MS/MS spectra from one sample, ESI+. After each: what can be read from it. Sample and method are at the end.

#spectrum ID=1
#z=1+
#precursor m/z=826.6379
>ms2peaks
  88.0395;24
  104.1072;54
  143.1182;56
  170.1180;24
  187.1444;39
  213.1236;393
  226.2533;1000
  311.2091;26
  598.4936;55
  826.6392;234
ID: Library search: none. Formula: undetermined. Small ions: 143.1182 C7H15N2O+, 104.1072 C5H14NO+. RT 6.2 min.

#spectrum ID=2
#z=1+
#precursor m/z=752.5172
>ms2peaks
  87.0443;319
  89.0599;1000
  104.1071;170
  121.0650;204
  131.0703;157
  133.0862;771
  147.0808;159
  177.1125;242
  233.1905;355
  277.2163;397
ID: [M+NH4]+ of C38H70O13; best candidate, uncertain: CC(C)(C)CC(C)(C)c1ccc(OCCOCCOCCOCCOCCOCCOCCOCCOCCOCCOCCOCCO)cc1. Likely class: Benzene and substituted derivatives. RT 6.2 min.
Peak assignments: 87.0443 = C4H7O2+; 89.0599 = C4H9O2+; 121.0650 = C8H9O+; 131.0703 = C6H11O3+; 133.0862 = C6H13O3+; 147.0808 = C10H11O+; 177.1125 = C8H17O4+; 233.1905 = C16H25O+; 277.2163 = C18H29O2+
Ranked candidates for C38H70O13 [M+NH4]+: 58% CC(C)(C)CC(C)(C)c1ccc(OCCOCCOCCOCCOCCOCCOCCOCCOCCOCCOCCOCCO)cc1; 8% CCCCCCCCc1ccc(OCCOCCOCCOCCOCCOCCOCCOCCOCCOCCOCCOCCO)cc1; 34% something else

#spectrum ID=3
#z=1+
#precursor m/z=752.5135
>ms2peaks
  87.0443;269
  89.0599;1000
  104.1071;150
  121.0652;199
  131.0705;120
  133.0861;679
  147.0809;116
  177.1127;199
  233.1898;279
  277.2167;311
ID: [M+NH4]+ of C38H70O13; best candidate, uncertain: CC(C)(C)CC(C)(C)c1ccc(OCCOCCOCCOCCOCCOCCOCCOCCOCCOCCOCCOCCO)cc1. RT 6.2 min.
Peak assignments: 87.0443 = C4H7O2+; 89.0599 = C4H9O2+; 121.0652 = C8H9O+; 131.0705 = C6H11O3+; 133.0861 = C6H13O3+; 147.0809 = C10H11O+; 177.1127 = C8H17O4+; 233.1898 = C16H25O+; 277.2167 = C18H29O2+
Ranked candidates for C38H70O13 [M+NH4]+: 57% CC(C)(C)CC(C)(C)c1ccc(OCCOCCOCCOCCOCCOCCOCCOCCOCCOCCOCCOCCO)cc1; 8% CCCCCCCCc1ccc(OCCOCCOCCOCCOCCOCCOCCOCCOCCOCCOCCOCCO)cc1; 35% something else

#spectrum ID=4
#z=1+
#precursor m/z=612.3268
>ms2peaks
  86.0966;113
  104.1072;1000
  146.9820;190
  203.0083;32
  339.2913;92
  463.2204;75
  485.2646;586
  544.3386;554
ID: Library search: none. Formula: undetermined. Small ions: 104.1072 C5H14NO+, 86.0966 C5H12N+. Commonly read as 104.1072 (choline), though other structures fit. RT 6.2 min.

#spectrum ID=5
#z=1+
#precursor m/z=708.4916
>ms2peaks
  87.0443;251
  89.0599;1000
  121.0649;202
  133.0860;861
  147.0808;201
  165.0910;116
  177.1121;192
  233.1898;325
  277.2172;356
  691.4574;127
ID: [M+NH4]+ of C36H66O12; best candidate, uncertain: Octoxynol-11, CC(C)(C)CC(C)(C)c1ccc(OCCOCCOCCOCCOCCOCCOCCOCCOCCOCCOCCO)cc1. RT 6.2 min.
Peak assignments: 87.0443 = C4H7O2+; 89.0599 = C4H9O2+; 121.0649 = C8H9O+; 133.0860 = C6H13O3+; 147.0808 = C10H11O+; 165.0910 = C10H13O2+; 177.1121 = C8H17O4+; 233.1898 = C16H25O+; 277.2172 = C18H29O2+
Ranked candidates for C36H66O12 [M+NH4]+: 56% Octoxynol-11, CC(C)(C)CC(C)(C)c1ccc(OCCOCCOCCOCCOCCOCCOCCOCCOCCOCCOCCO)cc1; 8% CCCCCCCCc1ccc(OCCOCCOCCOCCOCCOCCOCCOCCOCCOCCOCCO)cc1; 36% something else

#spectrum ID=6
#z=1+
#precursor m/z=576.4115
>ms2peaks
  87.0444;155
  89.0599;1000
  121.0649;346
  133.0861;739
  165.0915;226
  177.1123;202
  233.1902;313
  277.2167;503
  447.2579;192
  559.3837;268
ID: [M+NH4]+ of C30H54O9; best candidate, uncertain: Anapoe-X-114, CC(C)(C)CC(C)(C)c1ccc(OCCOCCOCCOCCOCCOCCOCCOCCO)cc1. RT 6.3 min.
Peak assignments: 87.0444 = C4H7O2+; 89.0599 = C4H9O2+; 121.0649 = C8H9O+; 133.0861 = C6H13O3+; 165.0915 = C10H13O2+; 177.1123 = C8H17O4+; 233.1902 = C16H25O+; 277.2167 = C18H29O2+; 447.2579 = C22H39O9+ loss of C8H19N; 559.3837 = C30H55O9+ loss of NH3
Ranked candidates for C30H54O9 [M+NH4]+: 53% Anapoe-X-114, CC(C)(C)CC(C)(C)c1ccc(OCCOCCOCCOCCOCCOCCOCCOCCO)cc1; 11% CCCCCCCCc1ccc(OCCOCCOCCOCCOCCOCCOCCOCCO)cc1; 36% something else

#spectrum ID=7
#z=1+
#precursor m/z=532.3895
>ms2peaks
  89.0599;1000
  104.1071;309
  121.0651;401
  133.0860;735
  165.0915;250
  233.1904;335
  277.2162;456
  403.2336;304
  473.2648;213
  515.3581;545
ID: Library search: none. Formula: undetermined. Small ions: 165.0915 C10H13O2+, 133.0860 C6H13O3+, 121.0651 C8H9O+, 104.1071 C5H14NO+, 89.0599 C4H9O2+. Commonly read as 133.0860 (polyethylene glycol unit), 104.1071 (choline), 89.0599 (polyethylene glycol unit), though other structures fit. RT 6.3 min.

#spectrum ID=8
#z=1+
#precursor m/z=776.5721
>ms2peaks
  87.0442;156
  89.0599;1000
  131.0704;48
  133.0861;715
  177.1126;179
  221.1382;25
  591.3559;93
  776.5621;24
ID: Ion formula probably C38H82NO14+. RT 6.3 min.
Peak assignments: 87.0442 = C4H7O2+; 89.0599 = C4H9O2+; 131.0704 = C6H11O3+; 133.0861 = C6H13O3+; 177.1126 = C8H17O4+
Ranked candidates for C38H78O14 [M+NH4]+: 42% CCCCCCCCCCCCOCCOCCOCCOCCOCCOCCOCCOCCOCCOCCOCCOCCOCCO; 58% something else

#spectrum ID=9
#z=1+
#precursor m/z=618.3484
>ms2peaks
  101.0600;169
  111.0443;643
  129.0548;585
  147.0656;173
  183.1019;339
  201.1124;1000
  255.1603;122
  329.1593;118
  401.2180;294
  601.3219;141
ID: [M+NH4]+ of C30H48O12, probably (AA-BD)3 cyclic, O=C1CCCCC(=O)OCCCCOC(=O)CCCCC(=O)OCCCCOC(=O)CCCCC(=O)OCCCCO1. RT 6.3 min.
Peak assignments: 101.0600 = C5H9O2+; 111.0443 = C6H7O2+; 129.0548 = C6H9O3+; 147.0656 = C6H11O4+; 183.1019 = C10H15O3+; 201.1124 = C10H17O4+; 255.1603 = C14H23O4+; 329.1593 = C16H25O7+; 401.2180 = C20H33O8+; 601.3219 = C30H49O12+ loss of NH3
Ranked candidates for C30H48O12 [M+NH4]+: 82% (AA-BD)3 cyclic, O=C1CCCCC(=O)OCCCCOC(=O)CCCCC(=O)OCCCCOC(=O)CCCCC(=O)OCCCCO1; 18% something else

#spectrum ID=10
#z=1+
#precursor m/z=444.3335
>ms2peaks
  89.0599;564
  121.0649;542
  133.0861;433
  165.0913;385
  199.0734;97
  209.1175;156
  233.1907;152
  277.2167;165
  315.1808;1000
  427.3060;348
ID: [M+NH4]+ of C24H42O6, probably CC(C)(C)CC(C)(C)c1ccc(OCCOCCOCCOCCOCCO)cc1. RT 6.3 min.
Peak assignments: 121.0649 = C8H9O+; 165.0913 = C10H13O2+; 209.1175 = C12H17O3+; 233.1907 = C16H25O+ (piece *CCOc1ccc(C(C)(C)CC(C)(C)C)cc1); 315.1808 = C16H27O6+ (piece *c1ccc(OCCOCCOCCOCCOCCO)cc1); 427.3060 = C24H43O6+ loss of NH3
Ranked candidates for C24H42O6 [M+NH4]+: 76% CC(C)(C)CC(C)(C)c1ccc(OCCOCCOCCOCCOCCO)cc1; 24% something else

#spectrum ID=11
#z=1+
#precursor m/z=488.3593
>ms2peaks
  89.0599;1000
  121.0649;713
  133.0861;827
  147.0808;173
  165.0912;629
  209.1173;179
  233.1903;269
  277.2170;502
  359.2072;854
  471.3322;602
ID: [M+NH4]+ of C26H46O7, probably CC(C)(C)CC(C)(C)c1ccc(OCCOCCOCCOCCOCCOCCO)cc1. RT 6.3 min.
Peak assignments: 121.0649 = C8H9O+; 147.0808 = C10H11O+; 165.0912 = C10H13O2+; 209.1173 = C12H17O3+; 233.1903 = C16H25O+ (piece *CCOc1ccc(C(C)(C)CC(C)(C)C)cc1); 359.2072 = C18H31O7+ (piece *c1ccc(OCCOCCOCCOCCOCCOCCO)cc1); 471.3322 = C26H47O7+ loss of NH3
Ranked candidates for C26H46O7 [M+NH4]+: 76% CC(C)(C)CC(C)(C)c1ccc(OCCOCCOCCOCCOCCOCCO)cc1; 24% something else

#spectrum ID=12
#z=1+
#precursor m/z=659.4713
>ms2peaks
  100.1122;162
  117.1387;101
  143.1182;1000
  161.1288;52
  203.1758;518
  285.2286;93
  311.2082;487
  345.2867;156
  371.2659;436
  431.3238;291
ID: Likely formula C32H62N6O8 ([M+H]+, ion C32H63N6O8+). RT 6.3 min.
Peak assignments: 100.1122 = C6H14N+; 117.1387 = C6H17N2+; 143.1182 = C7H15N2O+; 161.1288 = C7H17N2O2+; 203.1758 = C10H23N2O2+; 285.2286 = C14H29N4O2+; 345.2867 = C17H37N4O3+; 371.2659 = C18H35N4O4+; 431.3238 = C21H43N4O5+
Ranked candidates for C32H62N6O8 [M+H]+: 21% CC(C)OC(=O)NCCCCCCNC(=O)N(CCCCCCNC(=O)OC(C)C)C(=O)NCCCCCCNC(=O)OC(C)C (in silico); 79% something else

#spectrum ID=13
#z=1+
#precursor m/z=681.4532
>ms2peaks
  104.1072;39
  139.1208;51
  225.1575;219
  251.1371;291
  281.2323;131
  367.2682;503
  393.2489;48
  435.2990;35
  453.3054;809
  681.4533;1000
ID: Ion formula probably C32H62N6NaO8+. RT 6.3 min.
Peak assignments: 104.1072 = C5H14NO+; 139.1208 = C6H16N2Na+; 225.1575 = C10H22N2NaO2+; 251.1371 = C11H20N2NaO3+; 281.2323 = C13H30N4NaO+; 681.4533 = C32H62N6NaO8+ precursor

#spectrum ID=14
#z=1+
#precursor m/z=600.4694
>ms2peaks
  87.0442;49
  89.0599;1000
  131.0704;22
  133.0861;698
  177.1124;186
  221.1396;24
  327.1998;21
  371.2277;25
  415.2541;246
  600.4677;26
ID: [M+NH4]+ of C30H62O10; probably Polidocanol, CCCCCCCCCCCCOCCOCCOCCOCCOCCOCCOCCOCCOCCO or a near isomer. RT 6.3 min.
Peak assignments: 87.0442 = C4H7O2+; 89.0599 = C4H9O2+; 133.0861 = C6H13O3+; 177.1124 = C8H17O4+; 415.2541 = C18H39O10+ loss of C12H27N; 600.4677 = C30H66NO10+ precursor
Ranked candidates for C30H62O10 [M+NH4]+: 86% Polidocanol, CCCCCCCCCCCCOCCOCCOCCOCCOCCOCCOCCOCCOCCO; 14% something else

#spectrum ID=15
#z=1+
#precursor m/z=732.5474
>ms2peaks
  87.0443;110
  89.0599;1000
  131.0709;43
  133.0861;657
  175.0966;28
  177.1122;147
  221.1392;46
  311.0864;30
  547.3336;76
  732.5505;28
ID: [M+NH4]+ of C36H74O13; a weak lead is CCCCCCCCCCCCOCCOCCOCCOCCOCCOCCOCCOCCOCCOCCOCCOCCO or something close to it. RT 6.4 min.
Peak assignments: 87.0443 = C4H7O2+; 89.0599 = C4H9O2+; 131.0709 = C6H11O3+; 133.0861 = C6H13O3+; 177.1122 = C8H17O4+; 221.1392 = C10H21O5+; 547.3336 = C24H51O13+ loss of C12H27N; 732.5505 = C36H78NO13+ precursor
Ranked candidates for C36H74O13 [M+NH4]+: 58% CCCCCCCCCCCCOCCOCCOCCOCCOCCOCCOCCOCCOCCOCCOCCOCCO; 3% CCCCCCCCCCCCC(O)COCCOCCOCCOCCOCCOCCOCCOCCOCCOCCOCCO; 39% something else

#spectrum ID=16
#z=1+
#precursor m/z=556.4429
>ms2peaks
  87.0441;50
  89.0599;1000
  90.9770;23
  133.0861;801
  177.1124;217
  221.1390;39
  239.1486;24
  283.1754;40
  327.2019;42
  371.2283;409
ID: [M+NH4]+ of C28H58O9; probably Octaethylene glycol monododecyl ether, CCCCCCCCCCCCOCCOCCOCCOCCOCCOCCOCCOCCO or a near isomer. RT 6.4 min.
Peak assignments: 87.0441 = C4H7O2+; 89.0599 = C4H9O2+; 133.0861 = C6H13O3+; 177.1124 = C8H17O4+; 327.2019 = C14H31O8+; 371.2283 = C16H35O9+ loss of C12H27N
Ranked candidates for C28H58O9 [M+NH4]+: 74% Octaethylene glycol monododecyl ether, CCCCCCCCCCCCOCCOCCOCCOCCOCCOCCOCCOCCO; 26% something else

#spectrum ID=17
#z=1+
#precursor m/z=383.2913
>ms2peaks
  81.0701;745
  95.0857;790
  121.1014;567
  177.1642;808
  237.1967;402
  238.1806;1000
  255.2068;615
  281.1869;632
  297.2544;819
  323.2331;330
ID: [M+H]+ of C21H38N2O4; best candidate, uncertain: CC(C)OC(=O)NC1CCC(CC2CCC(NC(=O)OC(C)C)CC2)CC1. RT 6.5 min.
Peak assignments: 81.0701 = C6H9+; 95.0857 = C7H11+; 121.1014 = C9H13+; 177.1642 = C13H21+; 237.1967 = C14H25N2O+ loss of C7H14O3; 238.1806 = C14H24NO2+ loss of C7H15NO2; 255.2068 = C14H27N2O2+ loss of C7H12O2; 281.1869 = C15H25N2O3+ loss of C6H14O; 297.2544 = C17H33N2O2+ loss of C4H6O2; 323.2331 = C18H31N2O3+ loss of C3H8O
Ranked candidates for C21H38N2O4 [M+H]+: 57% CC(C)OC(=O)NC1CCC(CC2CCC(NC(=O)OC(C)C)CC2)CC1; 6% CCCOC(=O)NC1CCC(CC2CCC(NC(=O)OCCC)CC2)CC1; 37% something else

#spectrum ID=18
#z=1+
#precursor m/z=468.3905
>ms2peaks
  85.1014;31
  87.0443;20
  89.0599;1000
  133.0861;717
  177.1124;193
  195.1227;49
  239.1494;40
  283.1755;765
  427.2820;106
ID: Likely formula C24H50O7 ([M+NH4]+, ion C24H54NO7+). RT 6.5 min.
Peak assignments: 195.1227 = C8H19O5+; 239.1494 = C10H23O6+; 283.1755 = C12H27O7+ loss of C12H27N
Ranked candidates for C24H50O7 [M+NH4]+: 38% Hexaethylene glycol monododecyl ether, CCCCCCCCCCCCOCCOCCOCCOCCOCCOCCO; 5% CCCCCCCCCCC(C)OCCOCCOCCOCCOCCOCCO (in silico); 57% something else

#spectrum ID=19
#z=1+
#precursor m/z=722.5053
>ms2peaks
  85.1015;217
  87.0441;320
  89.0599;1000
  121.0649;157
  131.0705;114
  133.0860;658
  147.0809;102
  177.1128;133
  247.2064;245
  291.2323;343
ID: [M+NH4]+ of C37H68O12; a weak lead is CCCCCCCCCc1ccc(OCCOCCOCCOCCOCCOCCOCCOCCOCCOCCOCCO)cc1 or something close to it. RT 6.6 min.
Peak assignments: 85.1015 = C6H13+; 87.0441 = C4H7O2+; 89.0599 = C4H9O2+; 121.0649 = C8H9O+; 131.0705 = C6H11O3+; 133.0860 = C6H13O3+; 147.0809 = C10H11O+; 177.1128 = C8H17O4+; 247.2064 = C17H27O+; 291.2323 = C19H31O2+
Ranked candidates for C37H68O12 [M+NH4]+: 37% CCCCCCCCCc1ccc(OCCOCCOCCOCCOCCOCCOCCOCCOCCOCCOCCO)cc1; 11% CCCCCCC(C)(C)c1ccc(OCCOCCOCCOCCOCCOCCOCCOCCOCCOCCOCCO)cc1; 6% CCC(C)CCC(CC)c1ccc(OCCOCCOCCOCCOCCOCCOCCOCCOCCOCCOCCO)cc1; 46% something else

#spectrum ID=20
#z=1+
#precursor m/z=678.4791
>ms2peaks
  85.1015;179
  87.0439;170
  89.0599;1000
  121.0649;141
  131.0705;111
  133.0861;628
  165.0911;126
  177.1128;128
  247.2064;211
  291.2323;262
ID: [M+NH4]+ of C35H64O11; a weak lead is CCCCCCCCCc1ccc(OCCOCCOCCOCCOCCOCCOCCOCCOCCOCCO)cc1 or something close to it. Likely class: Phenol ethers. RT 6.6 min.
Peak assignments: 85.1015 = C6H13+; 87.0439 = C4H7O2+; 89.0599 = C4H9O2+; 121.0649 = C8H9O+; 131.0705 = C6H11O3+; 133.0861 = C6H13O3+; 165.0911 = C10H13O2+; 177.1128 = C8H17O4+; 247.2064 = C17H27O+; 291.2323 = C19H31O2+
Ranked candidates for C35H64O11 [M+NH4]+: 18% CCCCCCCCCc1ccc(OCCOCCOCCOCCOCCOCCOCCOCCOCCOCCO)cc1; 14% CCCCCCC(C)(C)c1ccc(OCCOCCOCCOCCOCCOCCOCCOCCOCCOCCO)cc1; 6% CC(C)CC(C)CC(C)c1ccc(OCCOCCOCCOCCOCCOCCOCCOCCOCCOCCO)cc1; 62% something else

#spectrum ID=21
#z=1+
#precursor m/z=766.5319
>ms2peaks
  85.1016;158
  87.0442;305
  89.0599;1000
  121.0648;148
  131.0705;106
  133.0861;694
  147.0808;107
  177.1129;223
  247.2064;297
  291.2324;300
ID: [M+NH4]+ of C39H72O13; a weak lead is CCCCCCCCCc1ccc(OCCOCCOCCOCCOCCOCCOCCOCCOCCOCCOCCOCCO)cc1 or something close to it. RT 6.6 min.
Peak assignments: 85.1016 = C6H13+; 87.0442 = C4H7O2+; 89.0599 = C4H9O2+; 121.0648 = C8H9O+; 131.0705 = C6H11O3+; 133.0861 = C6H13O3+; 147.0808 = C10H11O+; 177.1129 = C8H17O4+; 247.2064 = C17H27O+; 291.2324 = C19H31O2+
Ranked candidates for C39H72O13 [M+NH4]+: 33% CCCCCCCCCc1ccc(OCCOCCOCCOCCOCCOCCOCCOCCOCCOCCOCCOCCO)cc1; 4% CCCCCCC(C)(C)c1ccc(OCCOCCOCCOCCOCCOCCOCCOCCOCCOCCOCCOCCO)cc1; 63% something else

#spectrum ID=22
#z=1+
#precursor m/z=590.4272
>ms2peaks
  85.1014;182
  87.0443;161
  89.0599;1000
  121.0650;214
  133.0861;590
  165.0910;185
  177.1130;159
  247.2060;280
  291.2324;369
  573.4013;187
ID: [M+NH4]+ of C31H56O9; a weak lead is CCCCCCCCCc1ccc(OCCOCCOCCOCCOCCOCCOCCOCCO)cc1 or something close to it. RT 6.6 min.
Peak assignments: 85.1014 = C6H13+; 87.0443 = C4H7O2+; 121.0650 = C8H9O+; 165.0910 = C10H13O2+; 247.2060 = C17H27O+; 291.2324 = C19H31O2+; 573.4013 = C31H57O9+ loss of NH3
Ranked candidates for C31H56O9 [M+NH4]+: 30% CCCCCCCCCc1ccc(OCCOCCOCCOCCOCCOCCOCCOCCO)cc1; 20% CCCCCCC(C)(C)c1ccc(OCCOCCOCCOCCOCCOCCOCCOCCO)cc1; 50% something else

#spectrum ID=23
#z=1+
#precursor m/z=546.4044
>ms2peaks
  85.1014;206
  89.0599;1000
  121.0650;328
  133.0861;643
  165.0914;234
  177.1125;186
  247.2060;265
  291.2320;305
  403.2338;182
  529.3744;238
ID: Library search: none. Formula: undetermined. Small ions: 133.0861 C6H13O3+, 121.0650 C8H9O+, 89.0599 C4H9O2+, 85.1014 C6H13+. Commonly read as 133.0861 (polyethylene glycol unit), 89.0599 (polyethylene glycol unit), though other structures fit. RT 6.7 min.

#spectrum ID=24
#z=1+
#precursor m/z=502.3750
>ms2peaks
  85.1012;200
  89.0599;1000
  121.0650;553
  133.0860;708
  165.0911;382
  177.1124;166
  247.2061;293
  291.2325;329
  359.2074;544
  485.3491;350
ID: [M+NH4]+ of C27H48O7; a weak lead is CCCCCCCCCc1ccc(OCCOCCOCCOCCOCCOCCO)cc1 or something close to it. Likely class: Benzene and substituted derivatives. RT 6.7 min.
Peak assignments: 85.1012 = C6H13+; 121.0650 = C8H9O+; 165.0911 = C10H13O2+; 247.2061 = C17H27O+; 359.2074 = C18H31O7+ loss of C9H21N; 485.3491 = C27H49O7+ loss of NH3
Ranked candidates for C27H48O7 [M+NH4]+: 21% CCCCCCC(C)(C)c1ccc(OCCOCCOCCOCCOCCOCCO)cc1; 14% CCCCCCCCCc1ccc(OCCOCCOCCOCCOCCOCCO)cc1; 65% something else

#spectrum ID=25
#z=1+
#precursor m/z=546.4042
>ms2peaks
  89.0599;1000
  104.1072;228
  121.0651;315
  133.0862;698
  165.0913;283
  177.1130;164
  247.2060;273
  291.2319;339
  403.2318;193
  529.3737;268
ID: Ion formula probably C30H52N5O4+. This spectrum alone may not be enough to confirm it. RT 6.8 min.
Peak assignments: 104.1072 = C5H14NO+; 121.0651 = C8H9O+; 165.0913 = C10H13O2+; 247.2060 = C17H27O+; 291.2319 = C19H31O2+; 529.3737 = C30H49N4O4+ loss of NH3
Ranked candidates for C30H51N5O4 [M+H]+: 28% CNC(C(=O)NC(C(=O)N(C)C(C(=O)NC(C(=O)NCCc1ccccc1)C(C)C)C(C)C)C(C)C)C(C)C; 5% Rhabdopeptide K, CNC(C(=O)NC(C(=O)NC(C(=O)N(C)C(C(=O)NCCc1ccccc1)C(C)C)C(C)C)C(C)C)C(C)C; 67% something else

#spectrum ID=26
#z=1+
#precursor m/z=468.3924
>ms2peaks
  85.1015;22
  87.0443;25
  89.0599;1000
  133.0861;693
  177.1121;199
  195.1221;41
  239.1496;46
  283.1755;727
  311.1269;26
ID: Likely formula C24H50O7 ([M+NH4]+, ion C24H54NO7+). RT 6.8 min.
Peak assignments: 195.1221 = C8H19O5+; 239.1496 = C10H23O6+; 283.1755 = C12H27O7+ loss of C12H27N
Ranked candidates for C24H50O7 [M+NH4]+: 14% Hexaethylene glycol monododecyl ether, CCCCCCCCCCCCOCCOCCOCCOCCOCCOCCO; 10% CCCCCCCCCCC(C)OCCOCCOCCOCCOCCOCCO (in silico); 5% CC(C)CC(C)CC(CC(C)C)OCCOCCOCCOCCOCCOCCO; 71% something else

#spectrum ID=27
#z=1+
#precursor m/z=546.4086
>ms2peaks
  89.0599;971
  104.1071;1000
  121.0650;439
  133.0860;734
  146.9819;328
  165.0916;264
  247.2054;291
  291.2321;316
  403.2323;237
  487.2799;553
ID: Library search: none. Formula: undetermined. Small ions: 165.0916 C10H13O2+, 133.0860 C6H13O3+, 121.0650 C8H9O+, 104.1071 C5H14NO+, 89.0599 C4H9O2+. Commonly read as 133.0860 (polyethylene glycol unit), 104.1071 (choline), 89.0599 (polyethylene glycol unit), though other structures fit. RT 6.8 min.

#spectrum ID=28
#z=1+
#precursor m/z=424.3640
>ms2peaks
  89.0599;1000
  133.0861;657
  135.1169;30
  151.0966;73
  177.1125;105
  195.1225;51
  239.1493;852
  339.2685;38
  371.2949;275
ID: [M+NH4]+ of C22H46O6; probably Laureth-5, CCCCCCCCCCCCOCCOCCOCCOCCOCCO or a near isomer. RT 6.8 min.
Peak assignments: 151.0966 = C6H15O4+; 195.1225 = C8H19O5+; 239.1493 = C10H23O6+ loss of C12H27N
Ranked candidates for C22H46O6 [M+NH4]+: 48% Laureth-5, CCCCCCCCCCCCOCCOCCOCCOCCOCCO; 17% CCCCCCCCCCC(C)OCCOCCOCCOCCOCCO; 9% CCCCCCCCCC(CC)OCCOCCOCCOCCOCCO; 4% CCCCCCCC(CCCC)OCCOCCOCCOCCOCCO; 22% something else

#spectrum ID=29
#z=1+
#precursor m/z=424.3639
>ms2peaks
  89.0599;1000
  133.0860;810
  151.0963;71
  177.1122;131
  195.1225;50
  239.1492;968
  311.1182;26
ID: [M+NH4]+ of C22H46O6; probably Laureth-5, CCCCCCCCCCCCOCCOCCOCCOCCOCCO or a near isomer. RT 6.9 min.
Peak assignments: 151.0963 = C6H15O4+; 195.1225 = C8H19O5+; 239.1492 = C10H23O6+ loss of C12H27N
Ranked candidates for C22H46O6 [M+NH4]+: 49% Laureth-5, CCCCCCCCCCCCOCCOCCOCCOCCOCCO; 17% CCCCCCCCCCC(C)OCCOCCOCCOCCOCCO; 9% CCCCCCCCCC(CC)OCCOCCOCCOCCOCCO; 4% CCCCCCCC(CCCC)OCCOCCOCCOCCOCCO; 21% something else

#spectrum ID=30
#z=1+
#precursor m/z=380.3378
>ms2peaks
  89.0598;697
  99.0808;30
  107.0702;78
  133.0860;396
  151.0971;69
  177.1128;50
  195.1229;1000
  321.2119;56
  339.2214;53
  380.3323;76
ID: [M+NH4]+ of C20H42O5; a weak lead is 3,6,9,12-Tetraoxatetracosan-1-ol, CCCCCCCCCCCCOCCOCCOCCOCCO or something close to it. RT 6.9 min.
Peak assignments: 107.0702 = C4H11O3+; 151.0971 = C6H15O4+; 195.1229 = C8H19O5+ loss of C12H27N
Ranked candidates for C20H42O5 [M+NH4]+: 69% 3,6,9,12-Tetraoxatetracosan-1-ol, CCCCCCCCCCCCOCCOCCOCCOCCO; 9% 2-[2-[2-(2-dodecan-2-yloxyethoxy)ethoxy]ethoxy]ethanol, CCCCCCCCCCC(C)OCCOCCOCCOCCO; 6% 2-[2-[2-(2-dodecan-3-yloxyethoxy)ethoxy]ethoxy]ethanol, CCCCCCCCCC(CC)OCCOCCOCCOCCO; 16% something else

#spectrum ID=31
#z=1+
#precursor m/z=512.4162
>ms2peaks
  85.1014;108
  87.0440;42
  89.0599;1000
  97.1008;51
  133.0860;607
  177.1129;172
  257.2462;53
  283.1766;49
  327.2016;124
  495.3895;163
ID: [M+NH4]+ of C26H54O8; probably Dodecylheptaglycol, CCCCCCCCCCCCOCCOCCOCCOCCOCCOCCOCCO or a near isomer. RT 7.0 min.
Peak assignments: 85.1014 = C6H13+; 87.0440 = C4H7O2+; 89.0599 = C4H9O2+; 97.1008 = C7H13+; 133.0860 = C6H13O3+; 177.1129 = C8H17O4+; 283.1766 = C12H27O7+; 327.2016 = C14H31O8+ loss of C12H27N; 495.3895 = C26H55O8+ loss of NH3
Ranked candidates for C26H54O8 [M+NH4]+: 70% Dodecylheptaglycol, CCCCCCCCCCCCOCCOCCOCCOCCOCCOCCOCCO; 30% something else

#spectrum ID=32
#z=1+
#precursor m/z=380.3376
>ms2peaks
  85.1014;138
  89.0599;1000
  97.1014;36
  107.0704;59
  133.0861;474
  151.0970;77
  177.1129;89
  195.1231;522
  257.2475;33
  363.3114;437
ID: [M+NH4]+ of C20H42O5; probably 3,6,9,12-Tetraoxatetracosan-1-ol, CCCCCCCCCCCCOCCOCCOCCOCCO or a near isomer. Likely class: Organooxygen compounds. RT 7.0 min.
Peak assignments: 85.1014 = C6H13+; 107.0704 = C4H11O3+; 151.0970 = C6H15O4+; 195.1231 = C8H19O5+ loss of C12H27N; 363.3114 = C20H43O5+ loss of NH3
Ranked candidates for C20H42O5 [M+NH4]+: 83% 3,6,9,12-Tetraoxatetracosan-1-ol, CCCCCCCCCCCCOCCOCCOCCOCCO; 6% 2-[2-[2-[2-(3-methylundecoxy)ethoxy]ethoxy]ethoxy]ethanol, CCCCCCCCC(C)CCOCCOCCOCCOCCO; 11% something else

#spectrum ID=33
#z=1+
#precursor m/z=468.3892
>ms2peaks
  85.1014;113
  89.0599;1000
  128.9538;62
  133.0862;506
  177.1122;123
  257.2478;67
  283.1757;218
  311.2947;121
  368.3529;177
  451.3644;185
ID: Likely formula C24H50O7 ([M+NH4]+, ion C24H54NO7+). RT 7.0 min.
Peak assignments: 85.1014 = C6H13+; 257.2478 = C16H33O2+; 283.1757 = C12H27O7+ loss of C12H27N; 368.3529 = C23H46NO2+ loss of CH8O5; 451.3644 = C24H51O7+ loss of NH3
Ranked candidates for C24H50O7 [M+NH4]+: 38% Hexaethylene glycol monododecyl ether, CCCCCCCCCCCCOCCOCCOCCOCCOCCOCCO; 5% CCCCCCCCCCC(C)OCCOCCOCCOCCOCCOCCO (in silico); 57% something else

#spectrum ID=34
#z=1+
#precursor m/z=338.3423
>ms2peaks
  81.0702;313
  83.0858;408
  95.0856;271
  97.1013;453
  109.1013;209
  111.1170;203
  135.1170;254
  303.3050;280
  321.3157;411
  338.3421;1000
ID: Likely formula C22H43NO ([M+H]+, ion C22H44NO+). Likely class: Fatty Acyls. RT 7.2 min.
Peak assignments: 81.0702 = C6H9+; 83.0858 = C6H11+; 95.0856 = C7H11+; 97.1013 = C7H13+; 109.1013 = C8H13+; 111.1170 = C8H15+; 135.1170 = C10H15+; 303.3050 = C22H39+ loss of H2O + NH3; 321.3157 = C22H41O+ loss of NH3; 338.3421 = C22H44NO+ precursor

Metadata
Organism or sample type: Mus musculus
Instrument: Q Exactive
Study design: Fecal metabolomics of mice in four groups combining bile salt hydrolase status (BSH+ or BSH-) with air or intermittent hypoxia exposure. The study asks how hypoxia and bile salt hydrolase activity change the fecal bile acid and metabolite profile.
Material: feces
Data set: IHCair BSH mouse fecal QE
MassIVE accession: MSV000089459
